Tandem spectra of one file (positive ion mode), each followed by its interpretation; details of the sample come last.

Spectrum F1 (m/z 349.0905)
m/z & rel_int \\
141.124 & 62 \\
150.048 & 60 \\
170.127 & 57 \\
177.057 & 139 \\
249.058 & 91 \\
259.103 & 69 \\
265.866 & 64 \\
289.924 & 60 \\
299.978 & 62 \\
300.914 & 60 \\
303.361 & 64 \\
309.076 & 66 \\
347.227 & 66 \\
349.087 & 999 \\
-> Ion formula probably C15H18NaO8+. This ion alone may not settle the call. RT 1.6 min.

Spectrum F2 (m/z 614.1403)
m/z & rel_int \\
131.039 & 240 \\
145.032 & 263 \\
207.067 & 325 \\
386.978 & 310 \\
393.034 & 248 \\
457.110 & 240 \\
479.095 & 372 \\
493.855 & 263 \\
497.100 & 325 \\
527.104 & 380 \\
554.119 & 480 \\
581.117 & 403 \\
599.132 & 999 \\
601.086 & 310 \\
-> Precursor loses C2H4O2 to 554.119. RT 1.9 min.

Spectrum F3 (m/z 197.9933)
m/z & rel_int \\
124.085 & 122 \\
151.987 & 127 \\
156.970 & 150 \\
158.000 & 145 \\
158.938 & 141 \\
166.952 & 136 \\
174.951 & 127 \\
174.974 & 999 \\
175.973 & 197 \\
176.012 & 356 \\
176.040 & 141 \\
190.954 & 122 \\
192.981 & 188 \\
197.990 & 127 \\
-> Precursor loses CH5N to 166.952, CH2O2 to 151.987. RT 3.5 min.

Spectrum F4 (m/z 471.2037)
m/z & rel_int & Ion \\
121.066 & 118 &  \\
145.105 & 79 &  \\
151.075 & 97 & C9H11O2+ \\
161.061 & 673 & C10H9O2+ \\
249.090 & 77 & C17H13O2+ \\
251.161 & 86 &  \\
279.161 & 122 & C16H23O4+ \\
309.156 & 91 &  \\
355.021 & 84 &  \\
377.140 & 97 & C23H21O5+ (C3H10O3 lost) \\
406.966 & 84 &  \\
425.201 & 380 &  \\
427.212 & 317 & C25H31O6+ (CO2 lost) \\
471.205 & 999 & C26H31O8+ precursor \\
-> Tentatively Limonin, CC1(C)OC2CC(=O)OCC23C1CC(=O)C1(C)C3CCC2(C)C(c3ccoc3)OC(=O)C3OC321 (C26H30O8, [M+H]+). Class: Steroids and steroid derivatives. RT 4.8 min.
Candidates for C26H30O8 [M+H]+, with the chance of each: 61% Limonin, CC1(C)OC2CC(=O)OCC23C1CC(=O)C1(C)C3CCC2(C)C(c3ccoc3)OC(=O)C3OC321 | 6% CC12COC3C1C(C)(C=CC(=O)O2)C1CCC2(C)C(c4ccoc4)OC(=O)C4OC42C1(C)C3O | 3% CC1(C)OC2CCC(=O)OC23C1CC(=O)C1(C)C3CCC2(C)C(c3ccoc3)OC(=O)C3OC321 | 30% other

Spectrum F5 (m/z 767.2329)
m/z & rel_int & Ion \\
130.055 & 84 &  \\
275.119 & 97 &  \\
355.118 & 71 &  \\
365.180 & 100 &  \\
386.192 & 92 &  \\
395.108 & 999 &  \\
396.132 & 126 &  \\
397.117 & 76 & C27H18NaO2+ \\
400.320 & 76 &  \\
517.190 & 113 &  \\
656.713 & 110 &  \\
715.971 & 71 &  \\
728.122 & 73 &  \\
764.202 & 92 &  \\
-> Ion formula probably C40H40NaO14+. A better scan would help confirm this. RT 4.9 min.

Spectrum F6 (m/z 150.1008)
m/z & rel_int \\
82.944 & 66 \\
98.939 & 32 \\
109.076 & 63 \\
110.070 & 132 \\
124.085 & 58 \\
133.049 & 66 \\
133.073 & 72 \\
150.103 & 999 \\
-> Precursor loses NH3 to 133.073. RT 13.0 min.

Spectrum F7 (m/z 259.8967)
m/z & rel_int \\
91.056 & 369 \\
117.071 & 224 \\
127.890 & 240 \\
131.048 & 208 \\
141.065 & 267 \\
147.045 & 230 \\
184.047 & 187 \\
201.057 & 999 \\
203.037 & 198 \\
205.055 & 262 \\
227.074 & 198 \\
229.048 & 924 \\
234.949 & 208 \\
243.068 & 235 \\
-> No confident match or formula. RT 15.0 min.

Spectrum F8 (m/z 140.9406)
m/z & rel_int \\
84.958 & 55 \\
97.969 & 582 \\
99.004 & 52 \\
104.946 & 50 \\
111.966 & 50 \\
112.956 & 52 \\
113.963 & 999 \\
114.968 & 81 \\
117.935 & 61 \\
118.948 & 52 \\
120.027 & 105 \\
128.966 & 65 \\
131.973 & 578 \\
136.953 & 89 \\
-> Reads as inorganic or metal-containing ion. RT 15.0 min.

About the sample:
Species: Citrus sinensis
Acquired on: maXis 4G
Preparation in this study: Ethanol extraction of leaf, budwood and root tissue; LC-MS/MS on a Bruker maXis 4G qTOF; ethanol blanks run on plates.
Material: Budwood
Health: Survivor
Extract: ethanol
Disease rating: 1
Setting: orchard grove
Genotype: rootstock Swingle
Strain: Hamlin scion
Dataset: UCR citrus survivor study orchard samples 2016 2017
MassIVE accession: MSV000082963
